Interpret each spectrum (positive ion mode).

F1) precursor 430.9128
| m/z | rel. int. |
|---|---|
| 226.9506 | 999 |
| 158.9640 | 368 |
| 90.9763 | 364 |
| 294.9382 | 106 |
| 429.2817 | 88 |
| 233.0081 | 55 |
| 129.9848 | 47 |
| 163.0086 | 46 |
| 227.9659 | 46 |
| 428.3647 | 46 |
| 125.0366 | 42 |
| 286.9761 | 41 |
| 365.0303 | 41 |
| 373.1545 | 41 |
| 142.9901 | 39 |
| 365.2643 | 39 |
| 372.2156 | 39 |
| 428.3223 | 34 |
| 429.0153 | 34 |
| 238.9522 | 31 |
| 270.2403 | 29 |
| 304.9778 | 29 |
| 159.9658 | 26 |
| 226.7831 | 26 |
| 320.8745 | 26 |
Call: Likely inorganic or metal-containing ion. Retention time: 621 s.

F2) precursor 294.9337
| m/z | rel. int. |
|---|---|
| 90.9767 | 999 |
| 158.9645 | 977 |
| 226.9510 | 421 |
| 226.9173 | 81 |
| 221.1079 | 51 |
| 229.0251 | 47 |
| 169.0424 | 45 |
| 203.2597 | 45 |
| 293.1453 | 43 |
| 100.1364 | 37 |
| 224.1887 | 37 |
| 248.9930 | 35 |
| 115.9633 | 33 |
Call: Likely inorganic or metal-containing ion. Retention time: 619 s.

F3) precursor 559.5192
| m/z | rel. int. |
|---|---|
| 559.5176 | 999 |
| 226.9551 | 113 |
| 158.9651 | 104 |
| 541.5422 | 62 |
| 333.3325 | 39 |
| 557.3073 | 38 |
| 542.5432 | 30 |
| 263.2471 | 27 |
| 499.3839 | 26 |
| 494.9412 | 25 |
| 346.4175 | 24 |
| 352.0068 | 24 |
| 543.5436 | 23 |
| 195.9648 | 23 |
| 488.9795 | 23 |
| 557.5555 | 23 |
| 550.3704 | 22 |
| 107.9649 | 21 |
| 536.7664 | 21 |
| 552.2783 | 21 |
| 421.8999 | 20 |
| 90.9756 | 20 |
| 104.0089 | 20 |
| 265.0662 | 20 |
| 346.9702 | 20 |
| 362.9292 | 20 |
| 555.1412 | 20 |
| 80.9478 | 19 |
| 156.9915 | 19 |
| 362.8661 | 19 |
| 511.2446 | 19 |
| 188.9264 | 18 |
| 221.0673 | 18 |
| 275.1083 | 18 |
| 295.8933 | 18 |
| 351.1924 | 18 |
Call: Ion formula probably C34H68N2NaO2+. This ion alone may not settle the call. Retention time: 618 s.

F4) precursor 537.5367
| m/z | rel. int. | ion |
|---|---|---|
| 282.2793 | 999 | C18H36NO+ |
| 537.5338 | 511 | C34H69N2O2+ precursor |
| 281.2954 | 240 | C18H37N2+ |
| 226.9557 | 138 |  |
| 264.2669 | 133 |  |
| 106.9679 | 110 |  |
| 336.9275 | 99 |  |
| 283.2805 | 97 |  |
| 312.2541 | 94 |  |
| 195.9676 | 91 |  |
| 190.0269 | 78 |  |
| 197.1104 | 73 |  |
| 279.1417 | 73 |  |
| 419.3223 | 73 |  |
| 301.0042 | 70 |  |
| 421.8720 | 70 |  |
| 159.0139 | 68 |  |
| 299.3206 | 68 |  |
| 299.2879 | 65 |  |
| 341.1815 | 65 |  |
| 406.9671 | 65 |  |
| 441.2104 | 65 |  |
| 520.4825 | 65 |  |
| 283.1837 | 63 |  |
| 235.9559 | 60 |  |
| 322.9976 | 60 |  |
| 254.2448 | 57 |  |
| 309.1597 | 57 |  |
| 335.1521 | 57 |  |
| 368.8976 | 57 |  |
| 132.9670 | 55 |  |
| 140.0682 | 55 |  |
| 302.0032 | 55 |  |
| 468.9826 | 55 |  |
| 146.9121 | 50 |  |
| 256.2709 | 50 |  |
Call: Ion formula probably C34H69N2O2+. Retention time: 619 s.
Chance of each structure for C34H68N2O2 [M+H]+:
N-[2-(hexadecanoylamino)ethyl]hexadecanamide, CCCCCCCCCCCCCCCC(=O)NCCNC(=O)CCCCCCCCCCCCCCC (0.21)
2-hexyl-N-[2-(2-hexyldecanoylamino)ethyl]decanamide, CCCCCCCCC(CCCCCC)C(=O)NCCNC(=O)C(CCCCCC)CCCCCCCC (0.06)
none of these (0.73)

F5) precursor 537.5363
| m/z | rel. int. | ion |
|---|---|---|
| 282.2803 | 999 | C18H36NO+ |
| 537.5362 | 545 | C34H69N2O2+ precursor |
| 283.2831 | 214 |  |
| 281.2953 | 167 | C18H37N2+ |
| 299.3072 | 159 | C18H39N2O+ |
| 283.2533 | 18 |  |
| 310.3039 | 17 |  |
| 311.3085 | 16 |  |
| 300.3106 | 14 |  |
| 231.1061 | 14 |  |
| 254.2450 | 14 |  |
| 535.5989 | 13 |  |
| 281.2484 | 13 |  |
| 535.2933 | 13 |  |
| 97.0998 | 13 |  |
| 95.0910 | 12 |  |
| 294.2834 | 12 |  |
| 224.0701 | 11 |  |
| 301.3108 | 11 |  |
| 535.1218 | 11 |  |
| 214.9922 | 11 |  |
| 202.9898 | 10 |  |
| 303.0577 | 10 |  |
| 327.3400 | 10 |  |
Call: [M+H]+ of C34H68N2O2; a weak lead is N-[2-(hexadecanoylamino)ethyl]hexadecanamide, CCCCCCCCCCCCCCCC(=O)NCCNC(=O)CCCCCCCCCCCCCCC or something close to it. Likely class: Fatty Acyls. Retention time: 623 s.
Chance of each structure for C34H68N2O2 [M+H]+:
N-[2-(hexadecanoylamino)ethyl]hexadecanamide, CCCCCCCCCCCCCCCC(=O)NCCNC(=O)CCCCCCCCCCCCCCC (0.67)
none of these (0.33)

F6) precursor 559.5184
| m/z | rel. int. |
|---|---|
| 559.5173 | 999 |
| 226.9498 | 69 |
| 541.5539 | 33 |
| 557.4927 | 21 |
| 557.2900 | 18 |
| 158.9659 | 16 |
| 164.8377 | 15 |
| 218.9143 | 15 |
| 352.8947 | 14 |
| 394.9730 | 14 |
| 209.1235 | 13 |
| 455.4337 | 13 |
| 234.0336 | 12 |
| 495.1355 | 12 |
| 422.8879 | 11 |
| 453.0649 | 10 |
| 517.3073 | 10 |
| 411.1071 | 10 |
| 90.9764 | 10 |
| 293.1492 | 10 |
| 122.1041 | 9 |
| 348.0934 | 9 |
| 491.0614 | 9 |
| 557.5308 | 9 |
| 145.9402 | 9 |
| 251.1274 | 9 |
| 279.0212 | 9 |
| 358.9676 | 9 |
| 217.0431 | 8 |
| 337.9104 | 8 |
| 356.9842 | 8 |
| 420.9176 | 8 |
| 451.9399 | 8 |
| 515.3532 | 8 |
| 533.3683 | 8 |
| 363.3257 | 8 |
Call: Ion formula probably C34H68N2NaO2+. This ion alone may not settle the call. Retention time: 619 s.

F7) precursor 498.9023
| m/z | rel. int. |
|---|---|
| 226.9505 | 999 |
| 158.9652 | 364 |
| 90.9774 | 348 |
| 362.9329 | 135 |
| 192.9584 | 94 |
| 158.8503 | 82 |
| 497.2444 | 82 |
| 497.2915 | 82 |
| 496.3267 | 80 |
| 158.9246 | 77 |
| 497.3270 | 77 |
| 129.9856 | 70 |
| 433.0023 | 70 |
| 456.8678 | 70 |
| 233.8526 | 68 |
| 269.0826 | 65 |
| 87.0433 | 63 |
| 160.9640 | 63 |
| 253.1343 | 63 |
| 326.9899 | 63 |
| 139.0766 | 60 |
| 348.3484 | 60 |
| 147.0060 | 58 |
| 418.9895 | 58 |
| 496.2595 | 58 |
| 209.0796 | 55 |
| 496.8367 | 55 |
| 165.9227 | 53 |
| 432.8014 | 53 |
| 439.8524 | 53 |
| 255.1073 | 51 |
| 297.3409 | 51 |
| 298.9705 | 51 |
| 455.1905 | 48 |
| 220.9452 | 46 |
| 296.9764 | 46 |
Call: Likely inorganic or metal-containing ion. This scan alone may not settle the call. Retention time: 612 s.

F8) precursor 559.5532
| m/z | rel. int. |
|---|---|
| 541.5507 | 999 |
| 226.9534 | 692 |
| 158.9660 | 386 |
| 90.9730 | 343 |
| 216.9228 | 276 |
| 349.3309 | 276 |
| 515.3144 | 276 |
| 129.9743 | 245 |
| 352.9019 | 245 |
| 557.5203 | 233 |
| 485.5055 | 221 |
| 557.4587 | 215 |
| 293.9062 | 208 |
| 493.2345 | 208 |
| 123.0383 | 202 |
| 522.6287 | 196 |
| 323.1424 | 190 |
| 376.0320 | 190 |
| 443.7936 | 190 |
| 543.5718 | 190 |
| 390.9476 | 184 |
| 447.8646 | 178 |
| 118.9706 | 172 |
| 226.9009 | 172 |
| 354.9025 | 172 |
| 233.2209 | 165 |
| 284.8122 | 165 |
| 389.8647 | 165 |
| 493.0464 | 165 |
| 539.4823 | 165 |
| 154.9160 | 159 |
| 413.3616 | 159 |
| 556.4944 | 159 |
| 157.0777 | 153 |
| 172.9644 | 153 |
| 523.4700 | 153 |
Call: Likely inorganic or metal-containing ion. Retention time: 611 s.

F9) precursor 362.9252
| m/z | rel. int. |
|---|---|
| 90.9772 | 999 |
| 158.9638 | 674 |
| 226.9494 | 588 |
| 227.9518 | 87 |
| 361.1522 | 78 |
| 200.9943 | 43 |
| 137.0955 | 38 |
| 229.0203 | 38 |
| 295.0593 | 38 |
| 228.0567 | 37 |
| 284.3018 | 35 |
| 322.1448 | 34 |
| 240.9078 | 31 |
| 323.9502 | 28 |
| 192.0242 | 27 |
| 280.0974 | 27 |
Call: Likely inorganic or metal-containing ion. Retention time: 626 s.

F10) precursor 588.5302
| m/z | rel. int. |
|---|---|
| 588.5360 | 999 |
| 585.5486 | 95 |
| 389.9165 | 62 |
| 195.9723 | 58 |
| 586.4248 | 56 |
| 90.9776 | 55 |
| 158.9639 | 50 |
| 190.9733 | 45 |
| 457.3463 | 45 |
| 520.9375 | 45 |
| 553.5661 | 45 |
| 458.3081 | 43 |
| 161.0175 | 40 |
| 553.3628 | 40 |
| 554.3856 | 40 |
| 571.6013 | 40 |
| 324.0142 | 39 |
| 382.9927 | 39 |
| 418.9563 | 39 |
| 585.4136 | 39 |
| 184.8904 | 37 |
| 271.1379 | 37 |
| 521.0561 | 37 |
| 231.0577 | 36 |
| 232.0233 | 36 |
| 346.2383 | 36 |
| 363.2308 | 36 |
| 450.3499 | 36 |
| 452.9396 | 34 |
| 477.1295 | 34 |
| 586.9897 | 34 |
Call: Ion formula probably C36H71NNaO3+. This ion alone may not settle the call. Retention time: 625 s.

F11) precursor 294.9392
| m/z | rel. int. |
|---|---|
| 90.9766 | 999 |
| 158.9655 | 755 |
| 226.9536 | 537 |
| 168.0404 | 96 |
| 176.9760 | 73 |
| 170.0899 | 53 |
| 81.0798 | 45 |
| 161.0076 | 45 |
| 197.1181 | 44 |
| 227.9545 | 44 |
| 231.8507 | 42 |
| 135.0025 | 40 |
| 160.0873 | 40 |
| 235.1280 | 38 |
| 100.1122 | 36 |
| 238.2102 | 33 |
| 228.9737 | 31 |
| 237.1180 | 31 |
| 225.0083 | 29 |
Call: Reads as salt cluster ion (C4O4F6Na3+). Retention time: 609 s.

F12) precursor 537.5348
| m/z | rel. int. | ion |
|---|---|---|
| 282.2799 | 999 | C18H36NO+ |
| 537.5338 | 856 | C34H69N2O2+ precursor |
| 283.2844 | 243 |  |
| 299.3051 | 230 | C18H39N2O+ |
| 281.2957 | 203 | C18H37N2+ |
| 300.3098 | 88 |  |
| 284.2891 | 26 |  |
| 311.3101 | 26 |  |
| 336.9232 | 25 |  |
| 534.5294 | 25 |  |
| 436.9773 | 24 |  |
| 282.2176 | 23 |  |
| 402.9690 | 23 |  |
| 135.0040 | 22 |  |
| 200.9468 | 22 |  |
| 404.9727 | 22 |  |
| 460.1408 | 22 |  |
| 470.3564 | 21 |  |
| 246.9390 | 20 |  |
| 496.0681 | 19 |  |
| 215.9969 | 18 |  |
| 235.0952 | 18 |  |
| 240.7906 | 18 |  |
| 398.9707 | 18 |  |
| 181.0800 | 17 |  |
| 295.1550 | 17 |  |
| 148.0070 | 16 |  |
| 534.3755 | 16 |  |
| 184.8920 | 16 |  |
| 226.9446 | 16 |  |
| 286.3021 | 16 |  |
| 332.9603 | 16 |  |
| 534.5691 | 16 |  |
| 147.0190 | 15 |  |
| 222.9773 | 15 |  |
| 256.2694 | 15 |  |
Call: [M+H]+ of C34H68N2O2; a weak lead is N-[2-(hexadecanoylamino)ethyl]hexadecanamide, CCCCCCCCCCCCCCCC(=O)NCCNC(=O)CCCCCCCCCCCCCCC or something close to it. Likely class: Fatty Acyls. This scan alone may not settle the call. Retention time: 622 s.
Chance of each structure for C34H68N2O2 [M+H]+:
N-[2-(hexadecanoylamino)ethyl]hexadecanamide, CCCCCCCCCCCCCCCC(=O)NCCNC(=O)CCCCCCCCCCCCCCC (0.59)
none of these (0.41)

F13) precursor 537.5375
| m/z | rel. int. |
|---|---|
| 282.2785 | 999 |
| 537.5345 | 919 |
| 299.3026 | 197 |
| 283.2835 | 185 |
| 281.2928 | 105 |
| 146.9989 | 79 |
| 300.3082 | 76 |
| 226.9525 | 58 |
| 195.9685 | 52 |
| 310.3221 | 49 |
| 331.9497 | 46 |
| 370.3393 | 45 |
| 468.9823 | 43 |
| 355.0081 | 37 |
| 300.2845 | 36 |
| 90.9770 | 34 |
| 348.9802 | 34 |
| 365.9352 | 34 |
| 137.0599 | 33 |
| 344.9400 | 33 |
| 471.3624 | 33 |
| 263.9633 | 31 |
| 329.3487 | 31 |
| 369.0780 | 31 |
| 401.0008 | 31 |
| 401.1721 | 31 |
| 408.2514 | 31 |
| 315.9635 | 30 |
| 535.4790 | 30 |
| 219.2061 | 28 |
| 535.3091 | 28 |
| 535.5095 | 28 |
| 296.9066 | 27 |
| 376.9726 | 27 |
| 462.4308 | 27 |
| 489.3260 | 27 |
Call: Ion formula probably C34H69N2O2+. This scan alone may not settle the call. Retention time: 621 s.

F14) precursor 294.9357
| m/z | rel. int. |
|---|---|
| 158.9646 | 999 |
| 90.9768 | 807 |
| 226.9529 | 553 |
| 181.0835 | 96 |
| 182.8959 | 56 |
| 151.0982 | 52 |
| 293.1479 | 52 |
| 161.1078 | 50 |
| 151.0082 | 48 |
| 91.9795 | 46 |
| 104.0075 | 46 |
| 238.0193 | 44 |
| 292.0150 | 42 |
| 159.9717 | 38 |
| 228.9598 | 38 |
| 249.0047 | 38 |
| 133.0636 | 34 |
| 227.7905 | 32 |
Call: Likely inorganic or metal-containing ion. Retention time: 608 s.

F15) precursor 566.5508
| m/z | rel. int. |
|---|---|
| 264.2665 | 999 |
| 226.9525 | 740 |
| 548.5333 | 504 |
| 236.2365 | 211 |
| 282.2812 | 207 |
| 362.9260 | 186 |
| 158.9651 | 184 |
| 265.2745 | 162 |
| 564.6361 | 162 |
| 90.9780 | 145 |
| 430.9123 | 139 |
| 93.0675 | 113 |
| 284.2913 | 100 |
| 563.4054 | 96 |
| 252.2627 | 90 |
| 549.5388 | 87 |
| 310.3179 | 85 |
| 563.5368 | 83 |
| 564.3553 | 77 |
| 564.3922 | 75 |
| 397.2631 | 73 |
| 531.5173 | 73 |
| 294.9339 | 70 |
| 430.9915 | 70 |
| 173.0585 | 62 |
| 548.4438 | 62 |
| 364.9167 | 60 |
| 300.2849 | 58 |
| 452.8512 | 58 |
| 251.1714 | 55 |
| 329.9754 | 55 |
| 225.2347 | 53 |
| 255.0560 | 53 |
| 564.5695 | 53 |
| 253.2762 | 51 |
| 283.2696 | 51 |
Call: Composition C36H72NO3+; not identified further. This scan alone may not settle the call. Retention time: 626 s.

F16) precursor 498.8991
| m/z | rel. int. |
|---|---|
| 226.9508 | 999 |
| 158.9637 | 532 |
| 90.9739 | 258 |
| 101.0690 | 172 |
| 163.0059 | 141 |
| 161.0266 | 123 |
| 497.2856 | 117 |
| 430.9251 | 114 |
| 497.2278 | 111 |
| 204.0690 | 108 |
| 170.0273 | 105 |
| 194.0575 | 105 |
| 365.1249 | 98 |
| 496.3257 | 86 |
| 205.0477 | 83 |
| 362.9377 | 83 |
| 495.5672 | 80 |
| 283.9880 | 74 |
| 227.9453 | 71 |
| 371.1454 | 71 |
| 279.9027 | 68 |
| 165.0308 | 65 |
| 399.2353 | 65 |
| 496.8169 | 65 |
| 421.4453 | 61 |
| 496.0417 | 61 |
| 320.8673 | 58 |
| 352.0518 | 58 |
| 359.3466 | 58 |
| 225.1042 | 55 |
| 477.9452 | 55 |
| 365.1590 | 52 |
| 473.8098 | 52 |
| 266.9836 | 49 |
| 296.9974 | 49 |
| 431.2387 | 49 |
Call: Likely inorganic or metal-containing ion. This scan alone may not settle the call. Retention time: 615 s.

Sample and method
Species: Homo sapiens
MS platform: impact
Extract: ethanol-water (9:1)
Time: day 12
Clinical group: healthy
Material: feces
Method: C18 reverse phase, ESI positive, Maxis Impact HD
Project: Malawi Legume Study
